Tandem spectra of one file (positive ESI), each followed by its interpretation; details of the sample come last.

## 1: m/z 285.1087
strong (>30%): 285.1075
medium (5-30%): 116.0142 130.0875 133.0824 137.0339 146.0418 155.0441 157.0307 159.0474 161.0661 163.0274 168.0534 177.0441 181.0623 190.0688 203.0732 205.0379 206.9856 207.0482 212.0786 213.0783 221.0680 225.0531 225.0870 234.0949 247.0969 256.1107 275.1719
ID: Neutral losses: C2H4O2 to 225.0870. Best ion formula, uncertain: C15H18NaO4+. A better scan would help confirm this. Retention 2.8 min.

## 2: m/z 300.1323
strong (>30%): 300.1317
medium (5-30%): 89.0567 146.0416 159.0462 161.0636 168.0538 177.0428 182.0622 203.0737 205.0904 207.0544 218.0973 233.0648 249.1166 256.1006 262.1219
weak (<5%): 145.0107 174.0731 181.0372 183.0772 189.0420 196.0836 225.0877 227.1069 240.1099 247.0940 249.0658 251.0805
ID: Best ion formula, uncertain: C11H19ClN7O+. A better scan would help confirm this. Retention 2.9 min.

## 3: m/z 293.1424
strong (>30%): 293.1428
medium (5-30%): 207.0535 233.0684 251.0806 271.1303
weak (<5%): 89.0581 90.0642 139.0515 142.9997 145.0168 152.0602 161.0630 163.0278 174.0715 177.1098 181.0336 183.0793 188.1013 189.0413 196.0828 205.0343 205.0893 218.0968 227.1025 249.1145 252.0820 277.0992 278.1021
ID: Likely calcium adduct ion: CaC15H25O3+. Estimated probability 0.55. Retention 2.9 min.

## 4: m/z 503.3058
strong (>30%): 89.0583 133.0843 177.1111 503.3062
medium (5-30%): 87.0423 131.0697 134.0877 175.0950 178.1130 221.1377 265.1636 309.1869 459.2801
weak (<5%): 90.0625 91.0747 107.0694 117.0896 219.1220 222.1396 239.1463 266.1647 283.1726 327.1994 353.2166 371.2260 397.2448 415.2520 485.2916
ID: Composition C22H47O12+; not identified further. A better scan would help confirm this. Retention 2.8 min.

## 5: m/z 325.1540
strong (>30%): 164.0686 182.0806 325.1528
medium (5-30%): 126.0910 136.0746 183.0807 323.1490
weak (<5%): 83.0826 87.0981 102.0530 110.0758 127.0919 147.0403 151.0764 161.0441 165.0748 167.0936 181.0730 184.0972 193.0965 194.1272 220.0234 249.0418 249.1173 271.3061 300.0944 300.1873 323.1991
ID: Best ion formula, uncertain: C19H21N2O3+. A better scan would help confirm this. Retention 3.0 min.

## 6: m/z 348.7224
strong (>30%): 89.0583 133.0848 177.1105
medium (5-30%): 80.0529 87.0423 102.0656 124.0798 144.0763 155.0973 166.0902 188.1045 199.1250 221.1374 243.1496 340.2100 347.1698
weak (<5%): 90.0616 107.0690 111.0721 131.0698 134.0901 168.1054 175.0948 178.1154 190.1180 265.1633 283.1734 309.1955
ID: Fragments with one fitting formula: 144.0763 C5H10N3O2+, 102.0656 C3H8N3O+. Retention 3.1 min.

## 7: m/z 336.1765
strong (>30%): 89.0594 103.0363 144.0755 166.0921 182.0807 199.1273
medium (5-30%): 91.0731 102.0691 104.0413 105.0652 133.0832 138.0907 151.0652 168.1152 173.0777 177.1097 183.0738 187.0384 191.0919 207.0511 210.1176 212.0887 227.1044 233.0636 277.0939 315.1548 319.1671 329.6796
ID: Fragments with one fitting formula: 144.0755 C5H10N3O2+, 105.0652 C3H9N2O2+, 89.0594 C4H9O2+. Retention 3.0 min.

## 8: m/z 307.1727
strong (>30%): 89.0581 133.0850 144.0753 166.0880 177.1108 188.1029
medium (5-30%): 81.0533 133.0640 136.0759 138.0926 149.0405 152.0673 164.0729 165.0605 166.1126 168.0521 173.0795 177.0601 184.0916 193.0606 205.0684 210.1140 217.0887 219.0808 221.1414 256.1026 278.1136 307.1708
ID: Fragments with one fitting formula: 136.0759 C8H10NO+. Retention 2.9 min.

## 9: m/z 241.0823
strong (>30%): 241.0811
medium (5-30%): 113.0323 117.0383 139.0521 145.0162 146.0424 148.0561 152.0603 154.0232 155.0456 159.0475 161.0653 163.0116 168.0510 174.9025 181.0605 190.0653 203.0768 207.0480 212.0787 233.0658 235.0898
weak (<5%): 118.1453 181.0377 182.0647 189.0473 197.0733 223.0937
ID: Neutral losses: C2H4O2 to 181.0605. Retention 2.6 min.

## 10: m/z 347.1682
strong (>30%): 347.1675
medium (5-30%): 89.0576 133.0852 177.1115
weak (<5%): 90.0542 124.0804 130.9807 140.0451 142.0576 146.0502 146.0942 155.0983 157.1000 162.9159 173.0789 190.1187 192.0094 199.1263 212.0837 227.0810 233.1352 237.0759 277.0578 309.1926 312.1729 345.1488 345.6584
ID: Best ion formula, uncertain: C14H28NaO8+. Another ion of the same compound would help confirm this. Retention 3.0 min.

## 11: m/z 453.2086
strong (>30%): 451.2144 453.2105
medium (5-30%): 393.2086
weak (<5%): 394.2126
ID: Composition C18H38KO10+; not identified further. Another ion of the same compound would help confirm this. Some main peaks are unassigned, so the spectrum may be mixed. Retention 2.6 min.

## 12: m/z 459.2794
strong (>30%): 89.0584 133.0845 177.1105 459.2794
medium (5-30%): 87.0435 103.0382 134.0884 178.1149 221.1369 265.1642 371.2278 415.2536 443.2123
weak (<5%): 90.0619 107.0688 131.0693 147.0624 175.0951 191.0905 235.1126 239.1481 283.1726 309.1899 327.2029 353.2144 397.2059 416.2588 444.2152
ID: Composition C20H43O11+; not identified further. A better scan would help confirm this. Retention 2.7 min.

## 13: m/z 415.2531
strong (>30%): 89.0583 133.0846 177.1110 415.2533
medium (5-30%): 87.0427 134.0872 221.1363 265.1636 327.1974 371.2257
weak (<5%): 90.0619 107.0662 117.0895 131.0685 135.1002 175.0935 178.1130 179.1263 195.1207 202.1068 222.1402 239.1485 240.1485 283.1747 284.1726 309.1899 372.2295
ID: Composition C18H39O10+; not identified further. A better scan would help confirm this. Retention 2.6 min.

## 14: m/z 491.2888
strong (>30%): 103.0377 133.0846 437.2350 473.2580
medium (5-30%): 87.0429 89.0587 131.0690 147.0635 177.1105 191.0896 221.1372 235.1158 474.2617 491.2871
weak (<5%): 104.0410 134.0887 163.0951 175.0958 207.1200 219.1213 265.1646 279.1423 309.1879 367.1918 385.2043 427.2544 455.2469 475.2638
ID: Best ion formula, uncertain: C28H44O5P+. This spectrum alone may not be enough to confirm it. Retention 2.7 min.

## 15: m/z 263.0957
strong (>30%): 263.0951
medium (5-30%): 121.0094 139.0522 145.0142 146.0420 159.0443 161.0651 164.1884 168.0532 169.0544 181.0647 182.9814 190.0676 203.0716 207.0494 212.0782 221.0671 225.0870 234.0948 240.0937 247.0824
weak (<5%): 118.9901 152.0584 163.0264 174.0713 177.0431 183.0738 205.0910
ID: Not annotated. Retention 2.7 min.

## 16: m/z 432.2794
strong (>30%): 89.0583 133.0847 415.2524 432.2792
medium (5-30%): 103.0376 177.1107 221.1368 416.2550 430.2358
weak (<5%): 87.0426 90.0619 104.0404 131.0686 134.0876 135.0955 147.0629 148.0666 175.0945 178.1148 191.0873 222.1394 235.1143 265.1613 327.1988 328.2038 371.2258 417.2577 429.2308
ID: Neutral losses: NH3 to 415.2524. Tentatively Nonaethylene glycol, OCCOCCOCCOCCOCCOCCOCCOCCOCCO (C18H38O10, [M+NH4]+). Another ion of the same compound would help confirm this. Estimated probability 0.56. Retention 2.6 min.

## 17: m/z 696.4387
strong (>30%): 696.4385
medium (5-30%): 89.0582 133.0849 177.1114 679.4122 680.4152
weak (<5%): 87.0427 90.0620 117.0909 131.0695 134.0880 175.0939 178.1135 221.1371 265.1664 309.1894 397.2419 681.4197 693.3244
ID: Neutral losses: NH3 to 679.4122. Likely HO-PEG15-OH, OCCOCCOCCOCCOCCOCCOCCOCCOCCOCCOCCOCCOCCOCCOCCO (C30H62O16, [M+NH4]+). Class: Organooxygen compounds. Estimated probability 0.76. Retention 3.1 min.
Ranked candidates for C30H62O16 [M+NH4]+: HO-PEG15-OH, OCCOCCOCCOCCOCCOCCOCCOCCOCCOCCOCCOCCOCCOCCOCCO 0.76 | other 0.24

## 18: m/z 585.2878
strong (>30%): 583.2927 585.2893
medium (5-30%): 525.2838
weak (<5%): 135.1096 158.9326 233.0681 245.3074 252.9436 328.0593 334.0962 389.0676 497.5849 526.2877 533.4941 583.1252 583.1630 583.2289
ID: Best ion formula, uncertain: C24H50KO13+. A better scan would help confirm this. Retention 2.9 min.

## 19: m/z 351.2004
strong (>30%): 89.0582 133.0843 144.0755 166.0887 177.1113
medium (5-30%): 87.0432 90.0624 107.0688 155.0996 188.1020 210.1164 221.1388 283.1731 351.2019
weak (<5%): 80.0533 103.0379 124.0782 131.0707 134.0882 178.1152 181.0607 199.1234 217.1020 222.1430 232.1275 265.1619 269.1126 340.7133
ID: Best ion formula, uncertain: C16H31O8+. Another ion of the same compound would help confirm this. Some main peaks are unassigned, so the spectrum may be mixed. Retention 3.1 min.

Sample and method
Source: Homo sapiens
Mass spectrometer: maXis impact HD
Preparation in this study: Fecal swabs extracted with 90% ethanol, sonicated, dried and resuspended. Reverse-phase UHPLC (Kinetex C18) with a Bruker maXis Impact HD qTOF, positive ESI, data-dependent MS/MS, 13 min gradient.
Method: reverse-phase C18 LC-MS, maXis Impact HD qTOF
Material: stool (fecal swab)
Extract: 90% ethanol-water
Title: American Gut Phase 1 - Metabolomics
